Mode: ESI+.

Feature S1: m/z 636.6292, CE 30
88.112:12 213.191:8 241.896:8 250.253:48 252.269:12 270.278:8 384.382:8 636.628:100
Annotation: Likely formula C41H81NO3 ([M+H]+, ion C41H82NO3+). Class: Sphingolipids. (p = 0.84) The spectrum may be mixed. RT = 18.7 min.
Annotated peaks: m/z 636.628 precursor; m/z 270.278 C17H36NO+; m/z 250.253 C17H32N+; m/z 88.112 C5H14N+

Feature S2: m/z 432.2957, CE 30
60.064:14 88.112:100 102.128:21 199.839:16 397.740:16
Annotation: Tentative composition C22H42NO7+. A better scan would help confirm this. (p = 0.71) The spectrum may be mixed. RT = 18.7 min.
Annotated peaks: m/z 102.128 C6H16N+; m/z 88.112 C5H14N+

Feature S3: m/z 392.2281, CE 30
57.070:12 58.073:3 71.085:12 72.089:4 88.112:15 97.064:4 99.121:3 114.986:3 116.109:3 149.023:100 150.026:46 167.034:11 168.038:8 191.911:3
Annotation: Tentative composition C18H34NO8+. Another ion of the same compound would help confirm this. (p = 0.77) The spectrum may be mixed. RT = 18.7 min.
Annotated peaks: m/z 167.034 C8H7O4+; m/z 149.023 C8H5O3+; m/z 88.112 C5H14N+; m/z 71.085 C5H11+; m/z 57.070 C4H9+

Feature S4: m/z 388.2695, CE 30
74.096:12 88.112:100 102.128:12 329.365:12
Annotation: Tentative composition C20H38NO6+. A better scan would help confirm this. (p = 0.77) The spectrum may be mixed. RT = 18.7 min.
Annotated peaks: m/z 102.128 C6H16N+; m/z 88.112 C5H14N+; m/z 74.096 C4H12N+

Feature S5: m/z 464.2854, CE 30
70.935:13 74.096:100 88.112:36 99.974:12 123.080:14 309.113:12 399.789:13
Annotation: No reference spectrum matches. Ranked ion formulas (unconfirmed): C22H42NO9+, score 0.64. Fragments with one fitting formula: 123.080 C8H11O+, 88.112 C5H14N+, 74.096 C4H12N+. The spectrum may be mixed. RT = 18.7 min

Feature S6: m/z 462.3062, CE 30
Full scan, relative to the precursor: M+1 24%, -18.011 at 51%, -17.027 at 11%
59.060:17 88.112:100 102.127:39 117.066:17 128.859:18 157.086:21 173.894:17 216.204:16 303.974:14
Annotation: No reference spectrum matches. Ranked ion formulas (unconfirmed): C23H44NO8+, score 0.63. Fragments with one fitting formula: 157.086 C8H13O3+, 102.127 C6H16N+, 88.112 C5H14N+. RT = 18.7 min

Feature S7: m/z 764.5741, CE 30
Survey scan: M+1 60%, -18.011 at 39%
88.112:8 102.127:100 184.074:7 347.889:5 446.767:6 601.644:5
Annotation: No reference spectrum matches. No confident formula. Fragments with one fitting formula: 102.127 C6H16N+, 88.112 C5H14N+. RT = 18.7 min

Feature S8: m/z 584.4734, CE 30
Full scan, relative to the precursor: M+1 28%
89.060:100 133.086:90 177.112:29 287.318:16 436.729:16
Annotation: Likely formula C30H62O9 ([M+NH4]+, ion C30H66NO9+). (p = 0.72). RT = 18.7 min.
Candidates for C30H62O9 [M+NH4]+, with the chance of each: CCCCCCCCCCCCCCOCCOCCOCCOCCOCCOCCOCCOCCO: 34%; CCCCCCCCOCCOCCOCCOCCOCCOCCOCCOCCOCCCCCC: 7%; CCCCCCCOCCOCCOCCOCCOCCOCCOCCOCCOCCCCCCC: 5%; none of these: 54%
Annotated peaks: m/z 177.112 C8H17O4+; m/z 133.086 C6H13O3+; m/z 89.060 C4H9O2+

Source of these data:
Organism or sample type: Caenorhabditis elegans
Acquired on: Thermo Orbitrap ID-X Tribrid
Sample: time: day 1 adult; genotype: osm-8(dr170) ptr-23(dr180) double mutant; material: whole worms (day 1 adults); medium: NGM plates with OP50, 51 mM NaCl; method: positive mode lipidomics, C18; sample source: C.Elegans tissue
Data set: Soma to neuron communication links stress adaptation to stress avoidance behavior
